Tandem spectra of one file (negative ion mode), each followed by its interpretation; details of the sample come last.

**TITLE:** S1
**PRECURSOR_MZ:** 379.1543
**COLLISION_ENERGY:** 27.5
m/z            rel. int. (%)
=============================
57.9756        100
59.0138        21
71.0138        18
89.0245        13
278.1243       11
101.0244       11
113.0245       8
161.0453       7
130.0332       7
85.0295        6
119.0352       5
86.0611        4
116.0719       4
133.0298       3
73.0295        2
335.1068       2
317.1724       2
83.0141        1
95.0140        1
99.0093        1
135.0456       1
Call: Small ions: 89.0245 C3H5O3-, 71.0138 C3H3O2-, 59.0138 C2H3O2-. Tentative formulas, best first: C15H27N2O7S- (87% of fragment height).

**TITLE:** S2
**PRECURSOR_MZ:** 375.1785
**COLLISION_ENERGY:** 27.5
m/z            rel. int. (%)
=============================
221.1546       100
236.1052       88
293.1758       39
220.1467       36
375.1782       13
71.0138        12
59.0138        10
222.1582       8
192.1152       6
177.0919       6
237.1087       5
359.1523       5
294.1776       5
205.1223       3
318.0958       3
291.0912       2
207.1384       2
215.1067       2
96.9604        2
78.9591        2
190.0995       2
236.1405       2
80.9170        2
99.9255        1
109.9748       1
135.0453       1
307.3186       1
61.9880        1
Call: Small ions: 71.0138 C3H3O2-, 59.0138 C2H3O2-.

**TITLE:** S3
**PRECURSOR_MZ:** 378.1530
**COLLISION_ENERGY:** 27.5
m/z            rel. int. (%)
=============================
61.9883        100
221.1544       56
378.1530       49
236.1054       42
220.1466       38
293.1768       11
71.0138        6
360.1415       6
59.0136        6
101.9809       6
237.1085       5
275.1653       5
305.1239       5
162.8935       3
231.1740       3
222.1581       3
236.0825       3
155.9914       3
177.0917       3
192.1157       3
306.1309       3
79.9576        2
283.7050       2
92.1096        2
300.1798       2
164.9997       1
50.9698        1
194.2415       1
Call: Small ions: 71.0138 C3H3O2-, 59.0136 C2H3O2-.

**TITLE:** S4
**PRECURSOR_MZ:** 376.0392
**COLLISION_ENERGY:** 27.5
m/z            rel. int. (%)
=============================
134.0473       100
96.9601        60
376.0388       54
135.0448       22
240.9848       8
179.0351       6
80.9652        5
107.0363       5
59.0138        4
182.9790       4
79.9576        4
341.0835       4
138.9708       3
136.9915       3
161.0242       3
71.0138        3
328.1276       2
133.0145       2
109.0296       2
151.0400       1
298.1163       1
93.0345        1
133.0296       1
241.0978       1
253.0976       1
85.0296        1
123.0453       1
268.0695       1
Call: Likely formula C11H15N5O6S2 ([M-H]-, ion C11H14N5O6S2-).

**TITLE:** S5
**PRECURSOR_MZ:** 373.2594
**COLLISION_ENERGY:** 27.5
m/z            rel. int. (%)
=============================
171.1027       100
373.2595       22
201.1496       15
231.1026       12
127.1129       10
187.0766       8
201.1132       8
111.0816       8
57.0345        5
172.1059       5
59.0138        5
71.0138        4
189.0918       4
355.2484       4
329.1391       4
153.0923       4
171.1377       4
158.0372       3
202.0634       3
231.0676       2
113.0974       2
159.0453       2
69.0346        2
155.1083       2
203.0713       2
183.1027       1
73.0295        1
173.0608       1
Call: A weak lead: FA 20:1;O4, C20H38O6, [M-H]-.

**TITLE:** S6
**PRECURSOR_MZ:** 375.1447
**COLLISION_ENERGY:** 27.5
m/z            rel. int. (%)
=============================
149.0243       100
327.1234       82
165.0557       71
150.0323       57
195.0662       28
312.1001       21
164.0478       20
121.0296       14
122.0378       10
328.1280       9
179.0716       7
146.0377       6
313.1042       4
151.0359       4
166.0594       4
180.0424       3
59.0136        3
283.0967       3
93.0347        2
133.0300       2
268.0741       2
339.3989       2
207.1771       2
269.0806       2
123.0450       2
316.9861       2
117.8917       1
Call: [M-H]- of C20H24O7; best candidate, uncertain: COc1cc(C(O)C(CO)Oc2ccc(C=CCO)cc2OC)ccc1O.
Ranked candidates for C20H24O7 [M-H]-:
  COc1cc(C(O)C(CO)Oc2ccc(C=CCO)cc2OC)ccc1O (0.52)
  COc1cc(C=CCO)ccc1Oc1ccc(C(O)C(O)CO)cc1OC (0.05)
  COc1cc(C(O)C(CO)Oc2cccc(OC)c2C=CCO)ccc1O (0.05)
  not listed (0.38)

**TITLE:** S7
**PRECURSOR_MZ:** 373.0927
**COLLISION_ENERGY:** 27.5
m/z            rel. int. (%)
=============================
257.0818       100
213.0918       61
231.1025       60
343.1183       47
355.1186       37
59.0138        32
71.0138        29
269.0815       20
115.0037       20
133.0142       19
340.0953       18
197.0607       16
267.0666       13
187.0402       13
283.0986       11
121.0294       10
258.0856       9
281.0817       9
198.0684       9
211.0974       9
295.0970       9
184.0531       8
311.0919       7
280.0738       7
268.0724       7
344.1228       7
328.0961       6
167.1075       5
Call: Precursor loses C6H8O6 to 197.0607. Likely formula C19H18O8 ([M-H]-, ion C19H17O8-).

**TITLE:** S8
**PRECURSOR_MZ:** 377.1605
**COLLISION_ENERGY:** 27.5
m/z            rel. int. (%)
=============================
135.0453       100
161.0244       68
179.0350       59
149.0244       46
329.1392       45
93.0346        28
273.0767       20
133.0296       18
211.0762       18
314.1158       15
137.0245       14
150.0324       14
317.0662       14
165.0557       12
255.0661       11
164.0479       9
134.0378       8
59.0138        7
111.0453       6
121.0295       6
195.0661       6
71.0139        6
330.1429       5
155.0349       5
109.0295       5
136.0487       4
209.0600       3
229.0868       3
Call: Likely 4,7,9,9'-Tetrahydroxy-3,3'-dimethoxy-8-O-4'-neolignan, COc1cc(C(O)C(CO)Oc2ccc(CCCO)cc2OC)ccc1O (C20H26O7, [M-H]-).
Ranked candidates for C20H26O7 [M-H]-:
  4,7,9,9'-Tetrahydroxy-3,3'-dimethoxy-8-O-4'-neolignan, COc1cc(C(O)C(CO)Oc2ccc(CCCO)cc2OC)ccc1O (0.72)
  COc1ccc(C(O)C(CO)Oc2ccc(C(C)O)cc2OC)cc1OC (0.05)
  not listed (0.23)

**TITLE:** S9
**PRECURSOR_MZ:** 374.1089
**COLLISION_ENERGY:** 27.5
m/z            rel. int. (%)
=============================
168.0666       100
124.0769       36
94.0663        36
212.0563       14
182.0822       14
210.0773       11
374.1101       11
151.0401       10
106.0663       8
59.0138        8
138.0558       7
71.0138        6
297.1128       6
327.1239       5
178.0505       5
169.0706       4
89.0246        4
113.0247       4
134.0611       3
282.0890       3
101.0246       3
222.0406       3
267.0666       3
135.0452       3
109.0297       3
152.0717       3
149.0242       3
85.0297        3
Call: Precursor loses C6H10O5 to 212.0563. Likely formula C15H21NO10 ([M-H]-, ion C15H20NO10-).

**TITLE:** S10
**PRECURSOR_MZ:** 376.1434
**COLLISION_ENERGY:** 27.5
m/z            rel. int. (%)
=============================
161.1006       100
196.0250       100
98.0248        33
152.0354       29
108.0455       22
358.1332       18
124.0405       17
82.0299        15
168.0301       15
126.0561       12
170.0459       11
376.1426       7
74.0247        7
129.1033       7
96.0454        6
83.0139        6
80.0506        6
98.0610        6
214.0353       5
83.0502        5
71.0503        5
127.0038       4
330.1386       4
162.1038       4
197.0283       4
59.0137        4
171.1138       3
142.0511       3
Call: Precursor loses H2O to 358.1332. Small ions: 152.0354 C7H6NO3-, 108.0455 C6H6NO-, 98.0248 C4H4NO2-. Tentative formulas, best first: C16H26NO7S- (89% of fragment height). Top candidate: [M-H]- of C16H27NO7S.

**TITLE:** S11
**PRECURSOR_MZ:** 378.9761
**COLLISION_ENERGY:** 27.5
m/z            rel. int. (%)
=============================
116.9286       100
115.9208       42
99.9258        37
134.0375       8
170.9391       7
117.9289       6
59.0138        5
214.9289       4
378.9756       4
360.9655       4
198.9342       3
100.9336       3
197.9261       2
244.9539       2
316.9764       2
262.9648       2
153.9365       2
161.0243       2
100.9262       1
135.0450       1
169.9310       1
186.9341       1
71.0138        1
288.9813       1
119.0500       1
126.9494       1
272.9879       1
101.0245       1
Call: Reads as inorganic or metal-containing ion.

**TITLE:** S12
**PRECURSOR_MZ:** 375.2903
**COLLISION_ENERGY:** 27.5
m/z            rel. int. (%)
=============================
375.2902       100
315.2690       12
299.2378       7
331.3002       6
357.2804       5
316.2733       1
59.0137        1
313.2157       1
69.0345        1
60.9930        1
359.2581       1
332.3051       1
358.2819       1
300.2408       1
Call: Precursor loses H2O to 357.2804, CO2 to 331.3002, C2H4O2 to 315.2690. Ion formula C24H39O3-; adduct and structure open.

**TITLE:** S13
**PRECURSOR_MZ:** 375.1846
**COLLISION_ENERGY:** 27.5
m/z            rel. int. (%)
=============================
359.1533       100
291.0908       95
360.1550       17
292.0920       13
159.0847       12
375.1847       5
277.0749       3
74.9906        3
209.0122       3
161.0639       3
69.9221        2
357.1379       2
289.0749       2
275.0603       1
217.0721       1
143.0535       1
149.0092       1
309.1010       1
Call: Tentative formulas, best first: C20H28N2O3P- (54% of fragment height); C21H28ClN2O2- (51% of fragment height).

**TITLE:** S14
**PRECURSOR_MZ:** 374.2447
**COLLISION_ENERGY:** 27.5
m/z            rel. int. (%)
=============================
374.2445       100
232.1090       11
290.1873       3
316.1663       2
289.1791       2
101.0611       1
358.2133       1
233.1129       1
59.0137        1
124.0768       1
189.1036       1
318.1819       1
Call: [M-H]- of C21H33N3O3; best candidate, uncertain: CC(C)(C)C(=O)Nc1cc(NC(=O)C(C)(C)C)cc(NC(=O)C(C)(C)C)c1. Likely class: Benzene and substituted derivatives.
Ranked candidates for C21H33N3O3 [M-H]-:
  CC(C)(C)C(=O)Nc1cc(NC(=O)C(C)(C)C)cc(NC(=O)C(C)(C)C)c1 (0.65)
  CC(C)(C)C(=O)Nc1ccc(NC(=O)C(C)(C)C)c(NC(=O)C(C)(C)C)c1 (0.03)
  not listed (0.32)

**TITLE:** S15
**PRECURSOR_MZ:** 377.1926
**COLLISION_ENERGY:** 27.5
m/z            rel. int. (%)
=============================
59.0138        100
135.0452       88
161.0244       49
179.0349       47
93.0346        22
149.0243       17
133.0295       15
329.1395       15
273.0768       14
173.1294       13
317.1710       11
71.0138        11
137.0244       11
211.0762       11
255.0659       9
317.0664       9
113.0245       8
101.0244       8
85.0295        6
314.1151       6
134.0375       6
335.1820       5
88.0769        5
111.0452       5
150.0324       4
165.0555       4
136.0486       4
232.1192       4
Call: Precursor loses C2H4O2 to 317.1710. Small ions: 149.0243 C8H5O3-, 93.0346 C6H5O-, 59.0138 C2H3O2-. Commonly read as 93.0346 (phenolate), though other structures fit.

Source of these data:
Source given for the study: Adiantum capillus-veneris
Instrument: Q Exactive
Title: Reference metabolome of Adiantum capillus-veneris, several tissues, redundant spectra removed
